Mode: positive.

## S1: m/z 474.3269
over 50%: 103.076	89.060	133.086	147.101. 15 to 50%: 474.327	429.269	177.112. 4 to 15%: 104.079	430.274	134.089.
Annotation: Likely formula C21H44O10 ([M+NH4]+, ion C21H48NO10+). Likely class: Organooxygen compounds. A better scan would help confirm this. (p = 0.91). Retention time: 2.6 min.
Annotated peaks: 474.327: precursor; 429.269: C19H41O10+; 177.112: C8H17O4+; 147.101: C7H15O3+; 103.076: C5H11O2+; 89.060: C4H9O2+

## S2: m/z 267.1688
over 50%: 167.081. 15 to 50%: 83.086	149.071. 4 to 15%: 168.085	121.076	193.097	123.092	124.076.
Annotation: Ion formula probably C14H23N2O3+. (p = 0.86). Retention time: 2.4 min.
Annotated peaks: 193.097: C10H13N2O2+; 167.081: C8H11N2O2+; 149.071: C8H9N2O+; 124.076: C7H10NO+; 123.092: C7H11N2+; 121.076: C7H9N2+; 83.086: C6H11+

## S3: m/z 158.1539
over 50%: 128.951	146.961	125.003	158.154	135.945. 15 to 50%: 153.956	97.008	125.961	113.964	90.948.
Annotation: Likely formula C9H19NO ([M+H]+, ion C9H20NO+). Some main peaks are unassigned, so the spectrum may be mixed. Retention time: 2.3 min.

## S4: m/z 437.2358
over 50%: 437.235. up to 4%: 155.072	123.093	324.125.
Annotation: Composition C18H38NaO10+; not identified further. Another ion of the same compound would help confirm this. Retention time: 2.2 min.

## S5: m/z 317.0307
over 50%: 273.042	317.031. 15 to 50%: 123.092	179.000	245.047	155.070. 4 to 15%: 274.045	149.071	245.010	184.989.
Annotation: Mass differences fit CO2 to 273.042, C5H8O4 to 184.989. Retention time: 2.4 min.

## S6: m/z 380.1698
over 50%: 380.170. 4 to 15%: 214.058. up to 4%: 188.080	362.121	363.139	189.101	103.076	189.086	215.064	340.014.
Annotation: Likely formula C18H23N5O3 ([M+Na]+, ion C18H23N5NaO3+). Another ion of the same compound would help confirm this. (p = 0.75). Retention time: 2.2 min.
Annotated peaks: 380.170: precursor; 214.058: C9H9N3NaO2+; 189.101: C9H14N2NaO+; 103.076: C5H11O2+

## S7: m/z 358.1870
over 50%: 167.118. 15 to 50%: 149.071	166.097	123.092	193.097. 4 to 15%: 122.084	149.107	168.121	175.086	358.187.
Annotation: Likely formula C18H23N5O3 ([M+H]+, ion C18H24N5O3+). (p = 0.86). Retention time: 2.5 min.
Annotated peaks: 358.187: precursor; 175.086: C10H11N2O+; 167.118: C9H15N2O+; 166.097: C8H12N3O+; 149.107: C9H13N2+; 149.071: C8H9N2O+; 123.092: C7H11N2+

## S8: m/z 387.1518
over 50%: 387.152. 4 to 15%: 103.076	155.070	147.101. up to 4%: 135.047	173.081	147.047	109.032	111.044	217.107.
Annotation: Ion formula probably C18H24N2NaO6+. Another ion of the same compound would help confirm this. (p = 0.86). Retention time: 2.6 min.
Annotated peaks: 387.152: precursor; 173.081: C8H13O4+; 147.101: C7H15O3+; 111.044: C6H7O2+; 103.076: C5H11O2+

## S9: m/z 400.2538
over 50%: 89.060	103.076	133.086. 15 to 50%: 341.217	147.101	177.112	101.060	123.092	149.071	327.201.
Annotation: Likely formula C17H34O9 ([M+NH4]+, ion C17H38NO9+). A better scan would help confirm this. (p = 0.76). Retention time: 2.3 min.
Annotated peaks: 341.217: C15H33O8+; 327.201: C14H31O8+; 177.112: C8H17O4+; 147.101: C7H15O3+; 103.076: C5H11O2+; 101.060: C5H9O2+; 89.060: C4H9O2+

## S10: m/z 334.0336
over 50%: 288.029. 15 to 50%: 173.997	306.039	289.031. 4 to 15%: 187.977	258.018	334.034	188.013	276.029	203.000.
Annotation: Probably not a sample metabolite as such: iron adduct ion, FeC11H18O8+. (p = 0.80). Retention time: 2.5 min.

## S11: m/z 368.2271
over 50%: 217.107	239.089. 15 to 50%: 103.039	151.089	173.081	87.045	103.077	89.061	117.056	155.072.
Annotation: Small ions: 103.077 C5H11O2+, 103.039 C4H7O3+, 89.061 C4H9O2+, 87.045 C4H7O2+. Commonly read as 89.061 (polyethylene glycol unit), though other structures fit. Retention time: 2.3 min.

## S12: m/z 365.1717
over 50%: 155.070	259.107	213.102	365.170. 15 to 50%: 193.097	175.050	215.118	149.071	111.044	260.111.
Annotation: Likely formula C18H24N2O6 ([M+H]+, ion C18H25N2O6+). (p = 0.89). Retention time: 2.6 min.
Annotated peaks: 365.170: precursor; 259.107: C14H15N2O3+; 215.118: C13H15N2O+; 213.102: C13H13N2O+; 193.097: C10H13N2O2+; 175.050: C9H7N2O2+; 149.071: C8H9N2O+; 111.044: C6H7O2+

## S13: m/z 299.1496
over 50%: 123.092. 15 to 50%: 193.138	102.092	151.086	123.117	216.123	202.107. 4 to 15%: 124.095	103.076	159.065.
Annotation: Mass differences fit C6H8O6 to 123.117. Retention time: 2.3 min.

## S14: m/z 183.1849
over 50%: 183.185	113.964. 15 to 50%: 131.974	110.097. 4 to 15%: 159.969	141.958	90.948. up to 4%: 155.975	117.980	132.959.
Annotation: Ion formula probably C11H23N2+. A better scan would help confirm this. Retention time: 2.3 min.

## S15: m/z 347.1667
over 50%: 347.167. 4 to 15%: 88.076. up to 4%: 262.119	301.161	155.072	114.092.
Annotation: Ion formula probably C14H28NaO8+. Another ion of the same compound would help confirm this. Retention time: 2.5 min.

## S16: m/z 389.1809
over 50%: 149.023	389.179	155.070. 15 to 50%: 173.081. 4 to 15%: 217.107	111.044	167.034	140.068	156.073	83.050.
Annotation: [M+H]+ of C18H28O9; best candidate, uncertain: 1,4,7,14,17-pentaoxacyclotricosane-8,13,18,23-tetrone, O=C1CCCCC(=O)OCCOC(=O)CCCCC(=O)OCCOCCO1. (p = 0.64). Retention time: 2.5 min.
Annotated peaks: 389.179: precursor; 217.107: C10H17O5+; 173.081: C8H13O4+; 167.034: C8H7O4+; 149.023: C8H5O3+; 111.044: C6H7O2+; 83.050: C5H7O+
Ranked candidates for C18H28O9 [M+H]+: 1,4,7,14,17-pentaoxacyclotricosane-8,13,18,23-tetrone, O=C1CCCCC(=O)OCCOC(=O)CCCCC(=O)OCCOCCO1, p=0.64; something else, p=0.36

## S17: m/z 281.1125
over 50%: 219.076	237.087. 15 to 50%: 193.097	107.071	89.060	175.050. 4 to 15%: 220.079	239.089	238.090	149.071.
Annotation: Ranked ion formulas (unconfirmed): C13H17N2O5+ (score 0.57, explains 76%). If right, neutral C13H16N2O5, [M+H]+. If C13H17N2O5+: fragments: 237.087 C11H13N2O4+, 219.076 C11H11N2O3+, 193.097 C10H13N2O2+, 175.050 C9H7N2O2+, 149.071 C8H9N2O+, 107.071 C4H11O3+, 89.060 C4H9O2+. Retention time: 2.4 min.

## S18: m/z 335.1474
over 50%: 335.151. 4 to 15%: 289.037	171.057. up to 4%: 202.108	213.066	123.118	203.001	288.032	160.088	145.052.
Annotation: Ion formula probably C13H28KO7+. Another ion of the same compound would help confirm this. Retention time: 2.3 min.

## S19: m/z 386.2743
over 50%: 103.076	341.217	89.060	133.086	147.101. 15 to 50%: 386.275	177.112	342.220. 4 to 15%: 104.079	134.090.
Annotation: Ion formula probably C17H40NO8+. (p = 0.59). Retention time: 2.2 min.
Annotated peaks: 386.275: precursor; 341.217: C15H33O8+; 177.112: C8H17O4+; 147.101: C7H15O3+; 103.076: C5H11O2+; 89.060: C4H9O2+

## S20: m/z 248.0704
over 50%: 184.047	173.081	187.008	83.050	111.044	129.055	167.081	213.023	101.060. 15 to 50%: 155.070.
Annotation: No confident match or formula. Retention time: 2.4 min.

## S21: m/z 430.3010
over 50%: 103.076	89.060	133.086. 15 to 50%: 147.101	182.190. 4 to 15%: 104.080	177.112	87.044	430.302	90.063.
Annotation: Small ions: 89.060 C4H9O2+, 87.044 C4H7O2+. Commonly read as 89.060 (polyethylene glycol unit), though other structures fit. Retention time: 2.5 min.

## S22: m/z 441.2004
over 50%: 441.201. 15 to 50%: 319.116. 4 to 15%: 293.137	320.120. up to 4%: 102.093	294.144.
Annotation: Tentatively Cc1ccc(NC(=O)NC(C)c2ccccn2)cc1NC(=O)NC(C)c1ccccn1 or a related isomer (C23H26N6O2, [M+Na]+). Likely class: Benzene and substituted derivatives. Another ion of the same compound would help confirm this. (p = 0.50). Retention time: 2.5 min.
Annotated peaks: 441.201: precursor; 319.116: C16H16N4NaO2+; 293.137: C15H18N4NaO+; 102.093: C5H12NO+

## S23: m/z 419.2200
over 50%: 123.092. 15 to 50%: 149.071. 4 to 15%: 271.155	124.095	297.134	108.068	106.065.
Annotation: Tentatively Cc1ccc(NC(=O)NC(C)c2ccccn2)cc1NC(=O)NC(C)c1ccccn1 or a related isomer (C23H26N6O2, [M+H]+). Likely class: Benzene and substituted derivatives. (p = 0.51). Retention time: 2.5 min.
Annotated peaks: 297.134: C16H17N4O2+; 271.155: C15H19N4O+; 149.071: C8H9N2O+; 123.092: C7H11N2+; 106.065: C7H8N+

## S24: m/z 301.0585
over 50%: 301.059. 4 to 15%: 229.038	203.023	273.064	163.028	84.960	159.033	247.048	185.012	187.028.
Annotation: Likely metal adduct ion. (p = 0.79). Retention time: 2.5 min.

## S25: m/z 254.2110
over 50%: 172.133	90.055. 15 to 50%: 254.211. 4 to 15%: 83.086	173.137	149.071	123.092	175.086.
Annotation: Composition C15H28NO2+; not identified further. A better scan would help confirm this. (p = 0.92). Retention time: 2.5 min.
Annotated peaks: 254.211: precursor; 172.133: C9H18NO2+; 90.055: C3H8NO2+; 83.086: C6H11+

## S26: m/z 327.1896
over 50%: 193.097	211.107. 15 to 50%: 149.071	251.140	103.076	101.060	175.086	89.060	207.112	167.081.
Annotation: Small ions: 89.060 C4H9O2+. Commonly read as 89.060 (polyethylene glycol unit), though other structures fit. Ranked ion formulas (unconfirmed): C16H27N2O5+ (score 0.11, explains 87%). Retention time: 2.3 min.

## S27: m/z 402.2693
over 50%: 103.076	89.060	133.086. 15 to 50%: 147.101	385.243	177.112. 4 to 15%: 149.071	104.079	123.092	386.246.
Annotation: Likely COCCOCCOCCOCCOCCOCCOCCOCCO (C17H36O9, [M+NH4]+). Likely class: Organooxygen compounds. (p = 0.77). Retention time: 2.5 min.
Annotated peaks: 385.243: C17H37O9+; 177.112: C8H17O4+; 147.101: C7H15O3+; 103.076: C5H11O2+; 89.060: C4H9O2+
Ranked candidates for C17H36O9 [M+NH4]+: COCCOCCOCCOCCOCCOCCOCCOCCO, p=0.77; something else, p=0.23

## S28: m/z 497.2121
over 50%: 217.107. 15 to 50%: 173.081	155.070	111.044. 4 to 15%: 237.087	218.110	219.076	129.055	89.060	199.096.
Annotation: Probably not a sample metabolite as such: magnesium adduct ion, MgC17H37N4O9S+. A better scan would help confirm this. (p = 0.80). Retention time: 2.4 min.

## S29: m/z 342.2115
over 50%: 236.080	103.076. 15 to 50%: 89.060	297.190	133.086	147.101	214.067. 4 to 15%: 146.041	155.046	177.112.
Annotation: Likely formula C14H28O8 ([M+NH4]+, ion C14H32NO8+). A better scan would help confirm this. (p = 0.73). Retention time: 2.5 min.
Annotated peaks: 297.190: C13H29O7+; 177.112: C8H17O4+; 147.101: C7H15O3+; 103.076: C5H11O2+; 89.060: C4H9O2+
Ranked candidates for C14H28O8 [M+NH4]+: COCCOCCOCCOCCOCCOCCOC=O, p=0.24; something else, p=0.76

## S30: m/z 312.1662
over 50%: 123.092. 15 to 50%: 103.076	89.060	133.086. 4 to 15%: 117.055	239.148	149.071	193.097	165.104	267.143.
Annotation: Ion formula probably C12H26NO8+. Another ion of the same compound would help confirm this. Some main peaks are unassigned, so the spectrum may be mixed. Retention time: 2.3 min.

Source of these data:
Sample origin: Homo sapiens
Acquired on: Q Exactive
Study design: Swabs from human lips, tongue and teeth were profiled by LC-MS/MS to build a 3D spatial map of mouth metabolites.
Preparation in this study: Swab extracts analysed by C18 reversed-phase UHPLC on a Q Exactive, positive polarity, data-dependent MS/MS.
Method: C18 RP-UHPLC, Q Exactive, positive mode
Material: mouth swab
Project: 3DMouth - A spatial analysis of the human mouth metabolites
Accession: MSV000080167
